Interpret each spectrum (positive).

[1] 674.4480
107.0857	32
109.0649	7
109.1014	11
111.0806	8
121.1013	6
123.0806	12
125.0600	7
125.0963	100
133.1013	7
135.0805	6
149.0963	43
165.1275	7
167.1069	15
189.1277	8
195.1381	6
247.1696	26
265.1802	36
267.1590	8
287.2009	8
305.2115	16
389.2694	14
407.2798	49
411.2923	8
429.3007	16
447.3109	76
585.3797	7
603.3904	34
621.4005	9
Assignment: Tentatively Monensin B, COC(C(C)C(=O)O)C(C)C1OC2(CCC(C)(C3CCC(C)(C4OC(C5OC(O)(CO)C(C)CC5C)CC4C)O3)O2)CC(O)C1C or a related isomer (C35H60O11, [M+NH4]+). Observed at 11.4 min.
Peak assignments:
- 621.4005 = C35H57O9+ (loss of 2 H2O + NH3)
- 603.3904 = C35H55O8+ (loss of H9NO3)
- 585.3797 = C35H53O7+ (loss of H11NO4)
- 407.2798 = C24H39O5+
- 305.2115 = C19H29O3+
- 287.2009 = C19H27O2+
- 267.1590 = C15H23O4+
- 265.1802 = C16H25O3+
- 247.1696 = C16H23O2+
- 195.1381 = C12H19O2+
- 189.1277 = C13H17O+
- 167.1069 = C10H15O2+
- 165.1275 = C11H17O+
- 149.0963 = C10H13O+
- 135.0805 = C9H11O+
- 133.1013 = C10H13+
- 125.0963 = C8H13O+
- 125.0600 = C7H9O2+
- 123.0806 = C8H11O+
- 121.1013 = C9H13+
- 111.0806 = C7H11O+
- 109.1014 = C8H13+
- 109.0649 = C7H9O+
- 107.0857 = C8H11+
Ranked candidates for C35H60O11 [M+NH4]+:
- 0.42 Monensin B, COC(C(C)C(=O)O)C(C)C1OC2(CCC(C)(C3CCC(C)(C4OC(C5OC(O)(CO)C(C)CC5C)CC4C)O3)O2)CC(O)C1C
- 0.05 CCC1(C2OC(C3OC(O)(CO)C(C)CC3C)CC2C)CCC(C2(C)CCC3(CC(O)C(C)C(C(C)C(O)C(C)C(=O)O)O3)O2)O1
- 0.53 not listed

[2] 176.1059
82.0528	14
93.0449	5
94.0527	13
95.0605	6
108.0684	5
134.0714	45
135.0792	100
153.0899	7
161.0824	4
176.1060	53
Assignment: Fragments with one fitting formula: 134.0714 C7H8N3+. No confident formula. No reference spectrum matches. Observed at 11.4 min.

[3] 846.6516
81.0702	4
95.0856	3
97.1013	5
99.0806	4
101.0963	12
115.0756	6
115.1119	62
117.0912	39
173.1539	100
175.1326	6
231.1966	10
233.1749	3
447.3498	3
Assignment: Likely formula C43H88O14 ([M+NH4]+, ion C43H92NO14+). Class: Organooxygen compounds. Observed at 11.5 min.
Peak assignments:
- 231.1966 = C13H27O3+
- 175.1326 = C9H19O3+
- 173.1539 = C10H21O2+
- 117.0912 = C6H13O2+
- 115.1119 = C7H15O+
- 115.0756 = C6H11O2+
- 101.0963 = C6H13O+
- 97.1013 = C7H13+
Ranked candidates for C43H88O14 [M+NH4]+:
- 0.17 CCCCOCC(C)OCC(C)OCC(C)OCC(C)OCC(C)OCC(C)OCC(C)OCC(C)OCC(C)OCC(C)OCC(C)OCC(C)OCC(C)O (in silico)
- 0.09 CCCCOC(C)COC(C)COC(C)COC(C)COC(C)COC(C)COC(C)COC(C)COC(C)COC(C)COC(C)COC(C)COC(C)CO
- 0.74 not listed

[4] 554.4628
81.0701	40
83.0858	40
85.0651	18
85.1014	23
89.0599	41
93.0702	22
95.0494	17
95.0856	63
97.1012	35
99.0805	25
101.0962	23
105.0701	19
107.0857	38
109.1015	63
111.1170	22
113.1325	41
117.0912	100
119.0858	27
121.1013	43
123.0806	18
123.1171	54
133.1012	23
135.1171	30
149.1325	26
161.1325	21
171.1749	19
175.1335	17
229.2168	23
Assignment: Likely formula C29H60O8 ([M+NH4]+, ion C29H64NO8+). This scan alone may not settle the call. Observed at 11.5 min.
Peak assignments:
- 229.2168 = C14H29O2+
- 175.1335 = C9H19O3+
- 171.1749 = C11H23O+
- 161.1325 = C12H17+
- 149.1325 = C11H17+
- 135.1171 = C10H15+
- 133.1012 = C10H13+
- 123.1171 = C9H15+
- 123.0806 = C8H11O+
- 121.1013 = C9H13+
- 119.0858 = C9H11+
- 117.0912 = C6H13O2+
- 113.1325 = C8H17+
- 111.1170 = C8H15+
- 109.1015 = C8H13+
- 107.0857 = C8H11+
- 105.0701 = C8H9+
- 101.0962 = C6H13O+
- 99.0805 = C6H11O+
- 97.1012 = C7H13+
- 95.0856 = C7H11+
- 95.0494 = C6H7O+
- 93.0702 = C7H9+
- 85.1014 = C6H13+
- 85.0651 = C5H9O+
- 83.0858 = C6H11+
- 81.0701 = C6H9+
Ranked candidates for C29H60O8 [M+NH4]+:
- 0.11 CCCCCCCCOCC(C)OCC(C)OCC(C)OCC(C)OCC(C)OCC(C)OCC(C)O (in silico)
- 0.89 not listed

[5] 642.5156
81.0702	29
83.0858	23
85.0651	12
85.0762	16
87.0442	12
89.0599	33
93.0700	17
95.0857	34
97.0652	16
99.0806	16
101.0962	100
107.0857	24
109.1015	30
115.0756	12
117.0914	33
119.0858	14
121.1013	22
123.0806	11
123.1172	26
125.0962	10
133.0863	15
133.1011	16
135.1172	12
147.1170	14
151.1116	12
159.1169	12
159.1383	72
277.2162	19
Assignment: Likely formula C33H68O10 ([M+NH4]+, ion C33H72NO10+). Observed at 11.5 min.
Peak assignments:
- 277.2162 = C18H29O2+
- 159.1383 = C9H19O2+
- 159.1169 = C12H15+
- 151.1116 = C10H15O+
- 147.1170 = C11H15+
- 135.1172 = C10H15+
- 133.1011 = C10H13+
- 133.0863 = C6H13O3+
- 125.0962 = C8H13O+
- 123.1172 = C9H15+
- 123.0806 = C8H11O+
- 121.1013 = C9H13+
- 119.0858 = C9H11+
- 117.0914 = C6H13O2+
- 115.0756 = C6H11O2+
- 109.1015 = C8H13+
- 107.0857 = C8H11+
- 101.0962 = C6H13O+
- 99.0806 = C6H11O+
- 97.0652 = C6H9O+
- 95.0857 = C7H11+
- 93.0700 = C7H9+
- 89.0599 = C4H9O2+
- 87.0442 = C4H7O2+
- 85.0651 = C5H9O+
- 83.0858 = C6H11+
- 81.0702 = C6H9+

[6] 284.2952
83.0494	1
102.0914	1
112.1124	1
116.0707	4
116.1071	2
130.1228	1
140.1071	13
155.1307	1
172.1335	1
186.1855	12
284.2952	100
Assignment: Likely formula C18H37NO ([M+H]+, ion C18H38NO+). Observed at 11.5 min.

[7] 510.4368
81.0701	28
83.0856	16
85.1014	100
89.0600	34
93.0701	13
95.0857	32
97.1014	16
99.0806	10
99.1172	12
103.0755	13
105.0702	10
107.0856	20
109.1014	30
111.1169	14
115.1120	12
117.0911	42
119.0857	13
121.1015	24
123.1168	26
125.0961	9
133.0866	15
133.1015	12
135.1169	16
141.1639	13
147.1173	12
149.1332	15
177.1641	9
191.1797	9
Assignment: Likely formula C27H56O7 ([M+NH4]+, ion C27H60NO7+). Class: Organooxygen compounds. This scan alone may not settle the call. Observed at 11.5 min.
Peak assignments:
- 191.1797 = C14H23+
- 177.1641 = C13H21+
- 149.1332 = C11H17+
- 147.1173 = C11H15+
- 141.1639 = C10H21+
- 135.1169 = C10H15+
- 133.1015 = C10H13+
- 125.0961 = C8H13O+
- 123.1168 = C9H15+
- 121.1015 = C9H13+
- 119.0857 = C9H11+
- 117.0911 = C6H13O2+
- 115.1120 = C7H15O+
- 111.1169 = C8H15+
- 109.1014 = C8H13+
- 107.0856 = C8H11+
- 105.0702 = C8H9+
- 103.0755 = C5H11O2+
- 99.1172 = C7H15+
- 99.0806 = C6H11O+
- 97.1014 = C7H13+
- 95.0857 = C7H11+
- 93.0701 = C7H9+
- 85.1014 = C6H13+
- 83.0856 = C6H11+
- 81.0701 = C6H9+
Ranked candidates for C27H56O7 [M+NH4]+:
- 0.45 CCCCCCCCCCCCCCCOCCOCCOCCOCCOCCOCCO
- 0.55 not listed

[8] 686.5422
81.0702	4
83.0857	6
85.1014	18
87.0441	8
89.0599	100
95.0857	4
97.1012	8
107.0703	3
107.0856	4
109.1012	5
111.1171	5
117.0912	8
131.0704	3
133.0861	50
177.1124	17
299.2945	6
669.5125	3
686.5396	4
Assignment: Tentatively CCCCCCCCCCCCCCCOCCOCCOCCOCCOCCOCCOCCOCCOCCOCCO or a related isomer (C35H72O11, [M+NH4]+). Class: Organooxygen compounds. Observed at 11.5 min.
Peak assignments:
- 686.5396 = C35H76NO11+ (precursor)
- 299.2945 = C19H39O2+
- 177.1124 = C8H17O4+
- 133.0861 = C6H13O3+
- 117.0912 = C6H13O2+
- 111.1171 = C8H15+
- 109.1012 = C8H13+
- 97.1012 = C7H13+
- 89.0599 = C4H9O2+
- 87.0441 = C4H7O2+
- 85.1014 = C6H13+
- 83.0857 = C6H11+
Ranked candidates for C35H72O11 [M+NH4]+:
- 0.61 CCCCCCCCCCCCCCCOCCOCCOCCOCCOCCOCCOCCOCCOCCOCCO
- 0.39 not listed

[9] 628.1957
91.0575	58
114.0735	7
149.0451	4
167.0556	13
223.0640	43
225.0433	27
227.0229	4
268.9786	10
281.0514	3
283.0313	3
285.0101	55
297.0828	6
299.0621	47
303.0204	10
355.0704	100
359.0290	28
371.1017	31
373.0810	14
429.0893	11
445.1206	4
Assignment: Likely siloxane background ion. Observed at 11.5 min.

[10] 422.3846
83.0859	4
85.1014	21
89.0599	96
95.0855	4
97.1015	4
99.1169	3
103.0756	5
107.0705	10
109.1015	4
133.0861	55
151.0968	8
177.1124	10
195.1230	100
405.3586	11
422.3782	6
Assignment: Tentatively 2-[2-[2-(2-pentadecoxyethoxy)ethoxy]ethoxy]ethanol, CCCCCCCCCCCCCCCOCCOCCOCCOCCO or a related isomer (C23H48O5, [M+NH4]+). Observed at 11.6 min.
Peak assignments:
- 405.3586 = C23H49O5+ (loss of NH3)
- 195.1230 = C8H19O5+
- 151.0968 = C6H15O4+
- 107.0705 = C4H11O3+
- 103.0756 = C5H11O2+
- 95.0855 = C7H11+
- 85.1014 = C6H13+
Ranked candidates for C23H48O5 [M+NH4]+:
- 0.51 2-[2-[2-(2-pentadecoxyethoxy)ethoxy]ethoxy]ethanol, CCCCCCCCCCCCCCCOCCOCCOCCOCCO
- 0.49 not listed

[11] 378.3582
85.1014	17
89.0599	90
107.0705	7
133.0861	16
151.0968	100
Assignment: Tentatively 2-[2-(2-pentadecoxyethoxy)ethoxy]ethanol, CCCCCCCCCCCCCCCOCCOCCOCCO or a related isomer (C21H44O4, [M+NH4]+). Observed at 11.6 min.
Peak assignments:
- 151.0968 = C6H15O4+
- 107.0705 = C4H11O3+
- 85.1014 = C6H13+
Ranked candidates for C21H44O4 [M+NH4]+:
- 0.66 2-[2-(2-pentadecoxyethoxy)ethoxy]ethanol, CCCCCCCCCCCCCCCOCCOCCOCCO
- 0.34 not listed

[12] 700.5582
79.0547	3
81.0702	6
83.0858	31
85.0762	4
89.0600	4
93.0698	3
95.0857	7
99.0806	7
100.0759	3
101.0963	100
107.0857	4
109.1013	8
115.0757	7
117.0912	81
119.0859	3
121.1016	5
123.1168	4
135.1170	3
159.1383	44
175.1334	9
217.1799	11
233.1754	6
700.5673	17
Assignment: Likely formula C36H74O11 ([M+NH4]+, ion C36H78NO11+). Class: Organooxygen compounds. This scan alone may not settle the call. Observed at 11.6 min.
Peak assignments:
- 233.1754 = C12H25O4+
- 217.1799 = C12H25O3+
- 175.1334 = C9H19O3+
- 159.1383 = C9H19O2+
- 121.1016 = C9H13+
- 117.0912 = C6H13O2+
- 115.0757 = C6H11O2+
- 109.1013 = C8H13+
- 107.0857 = C8H11+
- 101.0963 = C6H13O+
- 99.0806 = C6H11O+
- 95.0857 = C7H11+
- 89.0600 = C4H9O2+
- 83.0858 = C6H11+
- 81.0702 = C6H9+
Ranked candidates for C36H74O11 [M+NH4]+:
- 0.14 CCCCCCCCOCC(C)OCC(C)OCC(C)OCC(C)OCC(C)OCC(C)OCC(C)OCC(C)OCCOCCO (in silico)
- 0.86 not listed

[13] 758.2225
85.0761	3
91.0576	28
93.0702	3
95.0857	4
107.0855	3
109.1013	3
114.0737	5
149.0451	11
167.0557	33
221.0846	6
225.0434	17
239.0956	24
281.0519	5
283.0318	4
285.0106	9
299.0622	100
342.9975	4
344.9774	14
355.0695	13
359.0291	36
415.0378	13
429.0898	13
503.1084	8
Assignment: Likely siloxane background ion. Observed at 11.6 min.

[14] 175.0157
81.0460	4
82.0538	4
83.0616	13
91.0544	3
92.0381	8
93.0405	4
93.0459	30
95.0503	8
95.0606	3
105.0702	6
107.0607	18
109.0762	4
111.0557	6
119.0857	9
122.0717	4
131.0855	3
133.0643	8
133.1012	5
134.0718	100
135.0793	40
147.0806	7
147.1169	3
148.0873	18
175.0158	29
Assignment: Tentative composition C6H8O4P+. Some main peaks are unassigned, so the spectrum may be mixed. Observed at 11.6 min.

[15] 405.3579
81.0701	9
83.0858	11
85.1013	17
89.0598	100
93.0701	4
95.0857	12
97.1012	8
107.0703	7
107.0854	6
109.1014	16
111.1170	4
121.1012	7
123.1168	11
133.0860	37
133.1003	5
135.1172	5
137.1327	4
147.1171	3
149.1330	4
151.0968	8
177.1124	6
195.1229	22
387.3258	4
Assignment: Tentatively 2-[2-[2-(2-pentadecoxyethoxy)ethoxy]ethoxy]ethanol, CCCCCCCCCCCCCCCOCCOCCOCCOCCO or a related isomer (C23H48O5, [M+H]+). Observed at 11.6 min.
Peak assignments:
- 195.1229 = C8H19O5+
- 151.0968 = C6H15O4+
- 149.1330 = C11H17+
- 137.1327 = C10H17+
- 135.1172 = C10H15+
- 133.1003 = C10H13+
- 123.1168 = C9H15+
- 121.1012 = C9H13+
- 111.1170 = C8H15+
- 109.1014 = C8H13+
- 107.0854 = C8H11+
- 107.0703 = C4H11O3+
- 97.1012 = C7H13+
- 95.0857 = C7H11+
- 85.1013 = C6H13+
- 83.0858 = C6H11+
- 81.0701 = C6H9+
Ranked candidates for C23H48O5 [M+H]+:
- 0.66 2-[2-[2-(2-pentadecoxyethoxy)ethoxy]ethoxy]ethanol, CCCCCCCCCCCCCCCOCCOCCOCCOCCO
- 0.34 not listed

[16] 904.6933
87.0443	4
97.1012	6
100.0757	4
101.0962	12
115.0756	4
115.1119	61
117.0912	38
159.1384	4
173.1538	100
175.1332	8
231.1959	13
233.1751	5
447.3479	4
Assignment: Tentative composition C46H98NO15+. Observed at 11.7 min.
Peak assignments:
- 447.3479 = C28H47O4+
- 233.1751 = C12H25O4+
- 231.1959 = C13H27O3+
- 175.1332 = C9H19O3+
- 173.1538 = C10H21O2+
- 117.0912 = C6H13O2+
- 115.1119 = C7H15O+
- 101.0962 = C6H13O+
- 97.1012 = C7H13+
- 87.0443 = C4H7O2+
Ranked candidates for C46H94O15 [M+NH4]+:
- 0.43 CCCCOCC(C)OCC(C)OCC(C)OCC(C)OCC(C)OCC(C)OCC(C)OCC(C)OCC(C)OCC(C)OCC(C)OCC(C)OCC(C)OCC(C)O
- 0.09 CCCCOC(C)COC(C)COC(C)COC(C)COC(C)COC(C)COC(C)COC(C)COC(C)COC(C)COC(C)COC(C)COC(C)COC(C)CO
- 0.48 not listed

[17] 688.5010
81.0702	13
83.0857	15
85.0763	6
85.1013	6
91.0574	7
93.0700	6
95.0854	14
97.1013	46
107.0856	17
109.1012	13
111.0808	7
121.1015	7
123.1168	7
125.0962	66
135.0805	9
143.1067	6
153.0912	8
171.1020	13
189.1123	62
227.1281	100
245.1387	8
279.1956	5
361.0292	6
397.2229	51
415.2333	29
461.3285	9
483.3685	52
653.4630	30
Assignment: Tentative composition C37H70NO10+. Observed at 11.7 min.
Peak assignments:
- 653.4630 = C37H65O9+ (loss of H2O + NH3)
- 483.3685 = C28H51O6+
- 415.2333 = C21H35O8+
- 279.1956 = C17H27O3+
- 245.1387 = C12H21O5+
- 227.1281 = C12H19O4+
- 189.1123 = C9H17O4+
- 171.1020 = C9H15O3+
- 153.0912 = C9H13O2+
- 143.1067 = C8H15O2+
- 135.0805 = C9H11O+
- 125.0962 = C8H13O+
- 123.1168 = C9H15+
- 121.1015 = C9H13+
- 111.0808 = C7H11O+
- 109.1012 = C8H13+
- 107.0856 = C8H11+
- 97.1013 = C7H13+
- 95.0854 = C7H11+
- 93.0700 = C7H9+
- 85.1013 = C6H13+
- 83.0857 = C6H11+
- 81.0702 = C6H9+

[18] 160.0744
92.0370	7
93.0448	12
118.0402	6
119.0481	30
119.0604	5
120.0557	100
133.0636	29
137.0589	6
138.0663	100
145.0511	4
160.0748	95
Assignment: Losses from the precursor: HCN to 133.0636. Fragments with one fitting formula: 120.0557 C6H6N3+, 118.0402 C6H4N3+, 93.0448 C5H5N2+. No confident formula. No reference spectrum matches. Observed at 11.7 min.

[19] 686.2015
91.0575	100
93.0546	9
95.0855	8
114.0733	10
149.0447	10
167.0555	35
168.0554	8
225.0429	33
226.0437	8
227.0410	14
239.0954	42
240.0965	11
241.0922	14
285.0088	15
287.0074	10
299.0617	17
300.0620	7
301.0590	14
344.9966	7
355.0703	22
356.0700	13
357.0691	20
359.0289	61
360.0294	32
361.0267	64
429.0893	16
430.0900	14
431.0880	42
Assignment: Fragments with one fitting formula: 168.0554 C10H6N3+, 149.0447 C5H9O5+, 95.0855 C7H11+, 93.0546 C3H9O3+. No confident formula. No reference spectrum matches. Observed at 11.8 min.

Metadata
Source given for the study: environmental samples
Mass spectrometer: Q Exactive
This injection: material: aerosol filter extract
Title: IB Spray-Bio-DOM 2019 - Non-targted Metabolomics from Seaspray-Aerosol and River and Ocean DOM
